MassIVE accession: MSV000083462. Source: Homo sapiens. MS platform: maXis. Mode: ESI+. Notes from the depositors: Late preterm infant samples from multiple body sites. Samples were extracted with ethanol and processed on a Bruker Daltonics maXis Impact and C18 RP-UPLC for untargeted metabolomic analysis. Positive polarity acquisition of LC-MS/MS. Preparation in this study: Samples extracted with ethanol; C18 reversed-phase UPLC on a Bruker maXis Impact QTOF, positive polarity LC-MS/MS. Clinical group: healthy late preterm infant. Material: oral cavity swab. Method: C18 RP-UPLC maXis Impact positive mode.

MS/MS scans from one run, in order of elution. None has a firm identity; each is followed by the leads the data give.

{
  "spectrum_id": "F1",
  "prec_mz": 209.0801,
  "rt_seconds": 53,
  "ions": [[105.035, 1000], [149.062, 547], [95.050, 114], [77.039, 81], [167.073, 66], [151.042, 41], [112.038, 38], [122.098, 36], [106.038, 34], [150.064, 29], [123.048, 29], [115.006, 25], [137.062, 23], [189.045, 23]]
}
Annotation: Likely formula C11H12O4 ([M+H]+, ion C11H13O4+). This scan alone may not settle the call. Confidence 0.84.
Assigned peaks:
m/z 77.039 C6H5+ (C5H8O4 lost)
m/z 95.050 C6H7O+ (C5H6O3 lost)
m/z 105.035 C7H5O+ (C4H8O3 lost)
m/z 149.062 C9H9O2+ (C2H4O2 lost)

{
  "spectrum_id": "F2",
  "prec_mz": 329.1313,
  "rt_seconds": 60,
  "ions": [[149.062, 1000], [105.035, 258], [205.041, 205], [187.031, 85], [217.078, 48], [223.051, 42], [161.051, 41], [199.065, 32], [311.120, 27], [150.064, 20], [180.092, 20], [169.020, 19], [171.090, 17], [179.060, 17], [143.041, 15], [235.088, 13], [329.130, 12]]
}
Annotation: Tentative formulas, best first: C18H21N2O2S+ (score 0.56, explains 93%). If right, neutral C18H20N2O2S, [M+H]+. Under C18H21N2O2S+: fragments: 223.051 C13H7N2O2+, 205.041 C10H9N2OS+, 187.031 C10H7N2S+, 105.035 C7H5O+.

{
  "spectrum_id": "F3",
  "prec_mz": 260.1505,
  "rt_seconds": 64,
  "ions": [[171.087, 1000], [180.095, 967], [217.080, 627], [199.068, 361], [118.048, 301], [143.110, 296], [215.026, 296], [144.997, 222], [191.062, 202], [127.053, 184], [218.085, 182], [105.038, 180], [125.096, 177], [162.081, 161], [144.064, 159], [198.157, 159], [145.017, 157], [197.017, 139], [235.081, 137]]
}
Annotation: Ion formula probably C12H22NO5+. This scan alone may not settle the call. Some main peaks are unassigned, so the spectrum may be mixed.

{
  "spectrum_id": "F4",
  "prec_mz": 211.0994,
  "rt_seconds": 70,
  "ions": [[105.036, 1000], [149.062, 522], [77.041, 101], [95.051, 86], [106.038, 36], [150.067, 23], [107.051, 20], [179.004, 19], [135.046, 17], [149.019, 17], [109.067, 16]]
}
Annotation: Ion formula probably C11H15O4+. This scan alone may not settle the call. Some main peaks are unassigned, so the spectrum may be mixed.

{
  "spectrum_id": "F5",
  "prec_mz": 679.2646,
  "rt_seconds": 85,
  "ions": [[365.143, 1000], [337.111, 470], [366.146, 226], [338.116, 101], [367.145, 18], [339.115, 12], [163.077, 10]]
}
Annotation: Tentative formulas, best first: C33H43O15+ (score 0.24, explains 100%).

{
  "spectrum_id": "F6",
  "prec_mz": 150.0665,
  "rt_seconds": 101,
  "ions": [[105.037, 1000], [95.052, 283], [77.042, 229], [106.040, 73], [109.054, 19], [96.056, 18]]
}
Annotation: Likely formula C7H7N3O ([M+H]+, ion C7H8N3O+). Some main peaks are unassigned, so the spectrum may be mixed.

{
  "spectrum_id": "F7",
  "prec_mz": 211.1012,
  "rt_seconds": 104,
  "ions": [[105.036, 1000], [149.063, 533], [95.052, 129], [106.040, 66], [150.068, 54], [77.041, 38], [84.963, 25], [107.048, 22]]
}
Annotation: Tentative formulas, best first: C8H19O4S+ (score 0.11, explains 76%).

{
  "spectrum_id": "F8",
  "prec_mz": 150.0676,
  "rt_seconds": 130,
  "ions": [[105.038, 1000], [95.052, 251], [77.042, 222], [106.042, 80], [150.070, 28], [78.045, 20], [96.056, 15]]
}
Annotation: Ion formula probably C7H8N3O+. This scan alone may not settle the call. Some main peaks are unassigned, so the spectrum may be mixed.

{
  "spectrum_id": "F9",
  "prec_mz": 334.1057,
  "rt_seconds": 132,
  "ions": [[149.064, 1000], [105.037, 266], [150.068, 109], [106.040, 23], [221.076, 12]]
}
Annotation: Tentative formulas, best first: C12H20N3O6S+ (score 0.11, explains 100%).

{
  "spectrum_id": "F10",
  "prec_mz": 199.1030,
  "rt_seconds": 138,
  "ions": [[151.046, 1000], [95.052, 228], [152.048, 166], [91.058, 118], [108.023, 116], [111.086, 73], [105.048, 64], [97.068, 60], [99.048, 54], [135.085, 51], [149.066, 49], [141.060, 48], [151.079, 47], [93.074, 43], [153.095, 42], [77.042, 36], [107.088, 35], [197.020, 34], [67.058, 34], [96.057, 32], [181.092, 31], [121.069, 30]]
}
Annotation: Probably not a sample metabolite as such: calcium adduct ion, CaC9H19O2+. Confidence 0.57.

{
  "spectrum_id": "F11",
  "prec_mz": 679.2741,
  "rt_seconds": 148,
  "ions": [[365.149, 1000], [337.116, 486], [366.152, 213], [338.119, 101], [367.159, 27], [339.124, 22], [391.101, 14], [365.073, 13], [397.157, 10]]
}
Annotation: Tentative formulas, best first: C37H43O12+ (score 0.17, explains 97%).

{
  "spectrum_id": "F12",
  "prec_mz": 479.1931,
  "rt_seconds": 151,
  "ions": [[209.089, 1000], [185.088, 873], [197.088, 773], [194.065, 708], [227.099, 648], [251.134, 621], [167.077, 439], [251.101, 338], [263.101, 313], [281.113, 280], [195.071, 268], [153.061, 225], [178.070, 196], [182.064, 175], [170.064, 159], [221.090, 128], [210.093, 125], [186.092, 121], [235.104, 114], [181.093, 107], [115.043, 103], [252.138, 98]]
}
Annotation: Tentative formulas, best first: C25H27N4O6+ (score 0.08, explains 100%).

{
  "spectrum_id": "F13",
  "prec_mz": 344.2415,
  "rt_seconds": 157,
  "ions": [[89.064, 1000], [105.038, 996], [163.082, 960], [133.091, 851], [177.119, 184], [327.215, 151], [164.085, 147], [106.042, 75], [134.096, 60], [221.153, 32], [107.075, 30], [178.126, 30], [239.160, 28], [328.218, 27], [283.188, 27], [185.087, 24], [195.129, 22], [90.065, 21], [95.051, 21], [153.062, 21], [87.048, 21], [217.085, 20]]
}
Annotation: Ion formula probably C18H34NO5+. The call may need more than this one scan. Some main peaks are unassigned, so the spectrum may be mixed.

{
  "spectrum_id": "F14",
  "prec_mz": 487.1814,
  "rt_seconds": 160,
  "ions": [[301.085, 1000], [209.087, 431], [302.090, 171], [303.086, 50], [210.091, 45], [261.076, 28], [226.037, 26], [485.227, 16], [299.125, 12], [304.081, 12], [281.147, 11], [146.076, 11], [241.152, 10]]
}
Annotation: Ion formula probably C22H31O12+. This ion alone may not settle the call. Some main peaks are unassigned, so the spectrum may be mixed.

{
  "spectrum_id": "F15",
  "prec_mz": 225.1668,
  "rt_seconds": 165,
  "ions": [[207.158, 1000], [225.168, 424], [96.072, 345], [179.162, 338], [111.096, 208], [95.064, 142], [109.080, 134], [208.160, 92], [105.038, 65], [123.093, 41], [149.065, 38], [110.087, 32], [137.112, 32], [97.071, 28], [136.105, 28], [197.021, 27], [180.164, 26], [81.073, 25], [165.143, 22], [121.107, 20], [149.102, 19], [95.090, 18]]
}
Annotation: Precursor loses H2O to 207.158, CH2O2 to 179.162.

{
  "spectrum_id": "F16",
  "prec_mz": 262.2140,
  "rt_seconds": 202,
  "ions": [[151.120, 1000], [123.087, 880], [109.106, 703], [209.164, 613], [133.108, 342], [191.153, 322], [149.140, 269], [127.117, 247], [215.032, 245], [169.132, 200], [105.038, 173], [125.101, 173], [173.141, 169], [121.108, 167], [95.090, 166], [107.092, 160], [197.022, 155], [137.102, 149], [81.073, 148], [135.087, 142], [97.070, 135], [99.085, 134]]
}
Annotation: Unknown.

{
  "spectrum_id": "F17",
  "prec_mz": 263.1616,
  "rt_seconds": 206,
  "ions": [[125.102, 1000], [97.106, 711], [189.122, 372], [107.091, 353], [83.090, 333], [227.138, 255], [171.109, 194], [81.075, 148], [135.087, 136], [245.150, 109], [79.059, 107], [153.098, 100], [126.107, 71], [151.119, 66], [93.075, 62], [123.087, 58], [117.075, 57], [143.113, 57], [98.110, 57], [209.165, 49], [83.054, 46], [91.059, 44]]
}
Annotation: Ion formula probably C16H23O3+. The call may need more than this one scan. Some main peaks are unassigned, so the spectrum may be mixed.

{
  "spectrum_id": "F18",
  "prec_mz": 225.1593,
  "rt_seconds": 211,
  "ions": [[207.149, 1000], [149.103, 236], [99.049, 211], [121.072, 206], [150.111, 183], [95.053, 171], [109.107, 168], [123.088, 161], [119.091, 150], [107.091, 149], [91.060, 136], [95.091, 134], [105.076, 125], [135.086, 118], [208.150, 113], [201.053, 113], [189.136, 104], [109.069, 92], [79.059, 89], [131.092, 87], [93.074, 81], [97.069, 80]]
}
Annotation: Tentative formulas, best first: C12H21N2O2+ (score 0.52, explains 12%). Precursor loses H2O to 207.149.

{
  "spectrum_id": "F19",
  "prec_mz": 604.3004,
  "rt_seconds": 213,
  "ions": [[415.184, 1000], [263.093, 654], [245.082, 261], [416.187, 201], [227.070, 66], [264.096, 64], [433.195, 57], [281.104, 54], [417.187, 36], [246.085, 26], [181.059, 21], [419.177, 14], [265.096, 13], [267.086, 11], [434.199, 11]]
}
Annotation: Ion formula probably C26H46N5O9S+. This ion alone may not settle the call. Confidence 0.50.

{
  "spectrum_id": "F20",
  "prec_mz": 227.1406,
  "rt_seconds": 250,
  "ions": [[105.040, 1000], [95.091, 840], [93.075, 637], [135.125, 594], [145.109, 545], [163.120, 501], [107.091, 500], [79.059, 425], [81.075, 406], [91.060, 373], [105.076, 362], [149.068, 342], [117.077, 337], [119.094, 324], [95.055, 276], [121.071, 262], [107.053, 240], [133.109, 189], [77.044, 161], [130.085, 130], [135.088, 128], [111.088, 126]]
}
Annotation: No annotation.

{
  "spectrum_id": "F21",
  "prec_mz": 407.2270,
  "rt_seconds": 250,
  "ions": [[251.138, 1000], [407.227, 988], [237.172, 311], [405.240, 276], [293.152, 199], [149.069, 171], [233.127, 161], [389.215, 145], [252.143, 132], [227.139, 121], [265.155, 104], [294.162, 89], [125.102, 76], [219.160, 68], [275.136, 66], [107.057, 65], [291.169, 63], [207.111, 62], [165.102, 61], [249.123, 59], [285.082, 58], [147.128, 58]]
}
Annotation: Likely formula C18H32N4O5 ([M+Na]+, ion C18H32N4NaO5+). Class: Carboxylic acids and derivatives. This ion alone may not settle the call. Confidence 0.87.
Assigned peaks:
m/z 165.102 C9H13N2O+
m/z 293.152 C15H21N2O4+ (C3H11N2NaO lost)
m/z 389.215 C18H30N4NaO4+ (H2O lost)
m/z 407.227 precursor

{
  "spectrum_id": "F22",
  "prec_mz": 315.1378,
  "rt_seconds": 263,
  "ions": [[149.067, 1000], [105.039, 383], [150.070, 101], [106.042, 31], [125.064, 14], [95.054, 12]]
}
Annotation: Ion formula probably C17H19N2O4+. This scan alone may not settle the call. Confidence 0.70.
